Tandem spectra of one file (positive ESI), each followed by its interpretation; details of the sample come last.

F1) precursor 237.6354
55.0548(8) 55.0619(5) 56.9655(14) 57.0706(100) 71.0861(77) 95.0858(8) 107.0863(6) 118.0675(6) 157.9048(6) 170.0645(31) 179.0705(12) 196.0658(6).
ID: No formula scored well. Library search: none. Elutes at 6.4 min.

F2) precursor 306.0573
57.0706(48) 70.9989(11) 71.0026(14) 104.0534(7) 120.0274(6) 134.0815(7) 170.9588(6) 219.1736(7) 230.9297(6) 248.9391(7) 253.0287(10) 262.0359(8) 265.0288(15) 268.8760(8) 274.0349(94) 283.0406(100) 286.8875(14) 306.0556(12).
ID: Small ions: 134.0815 C5H12NO3+, 57.0706 C4H9+. No formula scored well. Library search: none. Elutes at 6.0 min.

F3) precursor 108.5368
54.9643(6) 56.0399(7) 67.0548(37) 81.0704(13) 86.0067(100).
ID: No formula scored well. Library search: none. Elutes at 7.6 min.

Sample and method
Instrument: Q Exactive Plus
Study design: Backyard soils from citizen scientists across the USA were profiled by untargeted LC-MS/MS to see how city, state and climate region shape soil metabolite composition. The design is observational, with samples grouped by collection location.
Sample metadata: setting: city: Binger; state: OK; method: C18 reverse phase, positive mode, Q Exactive Plus; material: backyard soil; extract: methanol/dichloromethane/ethyl acetate/acetonitrile 1:1:1:1
Study: Universtiy of Oklahoma USA soils 2019
Repository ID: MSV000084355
